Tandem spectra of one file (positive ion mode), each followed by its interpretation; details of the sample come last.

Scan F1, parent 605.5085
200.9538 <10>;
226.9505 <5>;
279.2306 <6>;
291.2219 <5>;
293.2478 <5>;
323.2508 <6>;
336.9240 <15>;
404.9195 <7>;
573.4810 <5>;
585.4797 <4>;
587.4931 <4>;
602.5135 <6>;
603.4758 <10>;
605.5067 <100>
Neutral losses: H2O to 587.4931, CH4O to 573.4810. The ion is C36H70NaO5+. This ion alone may not settle the call. tR 816 s.

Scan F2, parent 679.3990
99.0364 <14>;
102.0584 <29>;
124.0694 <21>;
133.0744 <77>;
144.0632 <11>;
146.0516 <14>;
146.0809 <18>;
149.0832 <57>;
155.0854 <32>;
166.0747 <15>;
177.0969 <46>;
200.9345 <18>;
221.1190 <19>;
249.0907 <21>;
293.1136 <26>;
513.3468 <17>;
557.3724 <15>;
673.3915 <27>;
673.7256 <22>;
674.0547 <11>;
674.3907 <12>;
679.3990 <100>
Fragments with one fitting formula: 155.0854 C12H11+, 146.0809 C6H12NO3+. tR 737 s.

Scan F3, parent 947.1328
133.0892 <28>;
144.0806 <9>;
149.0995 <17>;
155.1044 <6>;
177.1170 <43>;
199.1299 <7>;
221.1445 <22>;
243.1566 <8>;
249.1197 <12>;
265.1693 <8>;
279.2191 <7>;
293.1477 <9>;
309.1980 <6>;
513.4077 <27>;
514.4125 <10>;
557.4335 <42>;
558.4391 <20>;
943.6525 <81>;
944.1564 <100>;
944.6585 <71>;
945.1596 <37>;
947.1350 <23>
Fragments with one fitting formula: 144.0806 C10H10N+. tR 745 s.

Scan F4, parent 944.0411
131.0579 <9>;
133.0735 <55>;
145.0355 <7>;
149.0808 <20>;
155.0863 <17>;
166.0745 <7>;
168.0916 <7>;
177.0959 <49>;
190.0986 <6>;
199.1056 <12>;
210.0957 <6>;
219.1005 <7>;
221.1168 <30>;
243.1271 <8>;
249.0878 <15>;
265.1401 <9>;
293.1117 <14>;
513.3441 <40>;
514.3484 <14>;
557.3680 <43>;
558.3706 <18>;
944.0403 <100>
Fragments with one fitting formula: 155.0863 C12H11+. tR 740 s.

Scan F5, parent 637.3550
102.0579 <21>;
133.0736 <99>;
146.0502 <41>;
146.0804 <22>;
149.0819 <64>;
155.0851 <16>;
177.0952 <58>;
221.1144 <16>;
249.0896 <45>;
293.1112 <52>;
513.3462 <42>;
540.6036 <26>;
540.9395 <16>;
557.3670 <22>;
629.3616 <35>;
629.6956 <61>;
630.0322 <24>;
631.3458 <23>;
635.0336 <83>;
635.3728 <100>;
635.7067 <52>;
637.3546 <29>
Fragments with one fitting formula: 155.0851 C12H11+, 146.0804 C6H12NO3+. tR 741 s.

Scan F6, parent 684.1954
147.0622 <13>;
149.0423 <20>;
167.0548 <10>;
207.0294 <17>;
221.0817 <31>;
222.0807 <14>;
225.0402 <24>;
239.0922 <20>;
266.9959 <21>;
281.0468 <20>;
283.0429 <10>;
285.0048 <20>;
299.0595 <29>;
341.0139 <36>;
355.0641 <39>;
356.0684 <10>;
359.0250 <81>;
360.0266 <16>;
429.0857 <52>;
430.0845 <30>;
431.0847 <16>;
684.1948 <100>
Reads as siloxane background ion. (p = 0.95). tR 1017 s.

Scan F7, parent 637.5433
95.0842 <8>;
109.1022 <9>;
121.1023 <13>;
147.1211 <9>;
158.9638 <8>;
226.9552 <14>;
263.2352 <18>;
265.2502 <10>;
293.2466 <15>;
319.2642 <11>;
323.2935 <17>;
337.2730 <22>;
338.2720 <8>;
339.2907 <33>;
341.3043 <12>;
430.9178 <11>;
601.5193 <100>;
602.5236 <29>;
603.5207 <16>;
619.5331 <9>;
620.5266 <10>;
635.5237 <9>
Neutral losses: 2 H2O to 601.5193. Main product ions: 601.5193 C39H69O4+, 339.2907 C21H39O3+. Ion formula probably C39H73O6+. tR 813 s.

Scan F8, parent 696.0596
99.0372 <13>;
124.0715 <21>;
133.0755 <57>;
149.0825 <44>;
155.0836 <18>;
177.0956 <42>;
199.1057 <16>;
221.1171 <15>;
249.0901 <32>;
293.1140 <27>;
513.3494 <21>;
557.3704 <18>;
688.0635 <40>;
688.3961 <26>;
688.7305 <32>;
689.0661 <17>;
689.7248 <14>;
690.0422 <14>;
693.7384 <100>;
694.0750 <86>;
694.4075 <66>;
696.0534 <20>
Fragments with one fitting formula: 133.0755 C8H9N2+. tR 738 s.

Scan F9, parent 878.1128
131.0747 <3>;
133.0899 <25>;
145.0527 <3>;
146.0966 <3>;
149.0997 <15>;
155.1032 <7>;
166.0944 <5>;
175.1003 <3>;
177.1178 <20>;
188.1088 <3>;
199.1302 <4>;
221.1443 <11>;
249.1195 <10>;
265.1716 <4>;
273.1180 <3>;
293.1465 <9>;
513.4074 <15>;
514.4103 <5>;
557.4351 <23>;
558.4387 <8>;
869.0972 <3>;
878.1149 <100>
Fragments with one fitting formula: 146.0966 C10H12N+. tR 745 s.

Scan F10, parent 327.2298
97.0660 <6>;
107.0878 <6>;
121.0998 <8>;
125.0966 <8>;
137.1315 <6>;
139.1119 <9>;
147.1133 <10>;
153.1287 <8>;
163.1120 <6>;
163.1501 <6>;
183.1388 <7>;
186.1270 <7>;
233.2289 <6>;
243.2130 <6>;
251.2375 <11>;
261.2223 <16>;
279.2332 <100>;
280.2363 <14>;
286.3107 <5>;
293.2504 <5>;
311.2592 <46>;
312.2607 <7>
Ion formula probably C20H32NaO2+. (p = 0.73). tR 601 s.
Structure candidates for C20H32O2 [M+Na]+, most likely first: mestanolone, CC12CCC(=O)CC1CCC1C2CCC2(C)C1CCC2(C)O: 0.38 | 13-Epi-2-oxo-kolavelool, C=CC(C)(O)CCC1(C)C(C)CCC2(C)C(C)=CC(=O)CC21: 0.06 | not listed: 0.56

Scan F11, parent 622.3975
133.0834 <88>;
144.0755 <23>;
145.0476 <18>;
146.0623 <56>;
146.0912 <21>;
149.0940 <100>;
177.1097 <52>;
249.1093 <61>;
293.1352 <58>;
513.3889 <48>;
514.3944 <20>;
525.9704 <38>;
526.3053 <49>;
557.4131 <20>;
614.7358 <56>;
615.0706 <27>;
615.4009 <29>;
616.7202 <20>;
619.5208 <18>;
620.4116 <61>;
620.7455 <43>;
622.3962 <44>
Fragments with one fitting formula: 146.0912 C5H12N3O2+, 144.0755 C5H10N3O2+. tR 743 s.

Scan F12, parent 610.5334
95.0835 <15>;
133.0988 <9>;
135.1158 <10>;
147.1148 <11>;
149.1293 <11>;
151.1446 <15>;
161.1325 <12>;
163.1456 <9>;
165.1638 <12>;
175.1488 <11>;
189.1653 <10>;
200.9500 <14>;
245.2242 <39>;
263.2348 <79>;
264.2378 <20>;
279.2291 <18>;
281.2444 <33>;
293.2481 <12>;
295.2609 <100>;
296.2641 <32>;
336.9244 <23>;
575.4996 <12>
Fragments with one fitting formula: 165.1638 C12H21+, 161.1325 C12H17+. tR 822 s.

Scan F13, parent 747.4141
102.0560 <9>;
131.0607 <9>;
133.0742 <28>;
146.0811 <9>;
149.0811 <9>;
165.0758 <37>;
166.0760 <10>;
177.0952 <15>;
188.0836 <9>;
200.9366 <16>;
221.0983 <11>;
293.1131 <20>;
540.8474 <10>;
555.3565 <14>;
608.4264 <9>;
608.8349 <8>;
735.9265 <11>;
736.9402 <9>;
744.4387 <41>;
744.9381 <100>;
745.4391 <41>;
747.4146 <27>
Fragments with one fitting formula: 146.0811 C6H12NO3+. tR 720 s.

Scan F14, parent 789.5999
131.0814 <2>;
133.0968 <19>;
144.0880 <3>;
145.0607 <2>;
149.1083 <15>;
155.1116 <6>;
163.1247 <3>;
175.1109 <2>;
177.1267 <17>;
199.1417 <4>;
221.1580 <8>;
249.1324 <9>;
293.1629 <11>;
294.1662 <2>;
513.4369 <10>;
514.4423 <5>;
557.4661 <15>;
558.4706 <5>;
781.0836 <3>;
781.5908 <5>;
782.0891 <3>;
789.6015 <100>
No confident match or formula. tR 750 s.

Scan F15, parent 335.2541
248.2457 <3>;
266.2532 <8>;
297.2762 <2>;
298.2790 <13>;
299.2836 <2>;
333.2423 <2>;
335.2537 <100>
The ion is C19H36NaO3+. This ion alone may not settle the call. tR 625 s.

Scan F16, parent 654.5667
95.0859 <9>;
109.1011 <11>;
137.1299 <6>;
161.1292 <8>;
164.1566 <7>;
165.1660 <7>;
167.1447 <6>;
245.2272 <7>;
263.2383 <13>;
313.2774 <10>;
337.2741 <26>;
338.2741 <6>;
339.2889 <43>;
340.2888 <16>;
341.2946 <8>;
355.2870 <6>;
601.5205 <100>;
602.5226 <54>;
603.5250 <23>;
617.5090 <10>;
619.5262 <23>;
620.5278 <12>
Neutral losses: H2O + NH3 to 619.5262. Ion formula probably C39H76NO6+. tR 814 s.

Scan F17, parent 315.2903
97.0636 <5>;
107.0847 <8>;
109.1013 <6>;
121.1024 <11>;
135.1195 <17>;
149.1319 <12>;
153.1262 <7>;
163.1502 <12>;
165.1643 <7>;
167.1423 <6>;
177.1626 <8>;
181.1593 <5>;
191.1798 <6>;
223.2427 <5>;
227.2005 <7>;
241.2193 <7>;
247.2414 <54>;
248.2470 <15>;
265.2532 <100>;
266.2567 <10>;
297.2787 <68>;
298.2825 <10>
Neutral losses: H2O to 297.2787. [M+H]+ of C19H38O3; a weak lead is methyl 11-hydroxyoctadecanoate, CCCCCCCC(O)CCCCCCCCCC(=O)OC or something close to it. Likely class: Fatty Acyls. (p = 0.53). tR 611 s.
Structure candidates for C19H38O3 [M+H]+, most likely first: methyl 10-hydroxyoctadecanoate, CCCCCCCCC(O)CCCCCCCCC(=O)OC: 0.15 | methyl 11-hydroxyoctadecanoate, CCCCCCCC(O)CCCCCCCCCC(=O)OC: 0.11 | Methyl 12-hydroxyoctadecanoate, CCCCCCC(O)CCCCCCCCCCC(=O)OC: 0.09 | methyl 13-hydroxyoctadecanoate, CCCCCC(O)CCCCCCCCCCCC(=O)OC: 0.09 | methyl (9R)-9-hydroxyoctadecanoate, CCCCCCCCCC(O)CCCCCCCC(=O)OC: 0.09 | not listed: 0.47

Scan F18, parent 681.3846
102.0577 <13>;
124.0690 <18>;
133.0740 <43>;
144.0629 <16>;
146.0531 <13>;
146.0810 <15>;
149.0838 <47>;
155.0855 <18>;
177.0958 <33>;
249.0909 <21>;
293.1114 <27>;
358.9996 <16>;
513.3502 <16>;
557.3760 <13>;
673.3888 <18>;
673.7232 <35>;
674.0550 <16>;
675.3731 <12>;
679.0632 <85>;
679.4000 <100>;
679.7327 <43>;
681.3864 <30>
Fragments with one fitting formula: 155.0855 C12H11+, 146.0810 C6H12NO3+. tR 738 s.

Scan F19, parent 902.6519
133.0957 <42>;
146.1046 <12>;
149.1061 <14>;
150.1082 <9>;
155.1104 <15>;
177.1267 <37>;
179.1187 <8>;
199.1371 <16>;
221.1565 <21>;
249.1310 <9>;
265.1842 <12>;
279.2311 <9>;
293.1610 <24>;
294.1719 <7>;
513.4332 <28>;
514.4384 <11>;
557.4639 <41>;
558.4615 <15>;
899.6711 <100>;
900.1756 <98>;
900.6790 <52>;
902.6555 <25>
Fragments with one fitting formula: 133.0957 C5H13N2O2+. tR 754 s.

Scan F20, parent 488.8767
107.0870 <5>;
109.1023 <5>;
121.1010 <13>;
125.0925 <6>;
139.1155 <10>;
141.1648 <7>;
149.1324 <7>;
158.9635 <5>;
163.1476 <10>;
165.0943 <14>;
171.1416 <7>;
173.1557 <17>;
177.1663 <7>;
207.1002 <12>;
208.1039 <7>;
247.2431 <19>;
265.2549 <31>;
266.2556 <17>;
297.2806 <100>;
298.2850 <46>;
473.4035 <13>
Fragments with one fitting formula: 163.1476 C12H19+, 149.1324 C11H17+, 121.1010 C9H13+. tR 962 s.

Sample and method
Source: Homo sapiens
Mass spectrometer: maXis
Study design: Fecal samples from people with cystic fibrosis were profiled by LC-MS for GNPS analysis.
Material: feces
Clinical group: cystic fibrosis
Data set: CF Fecal study
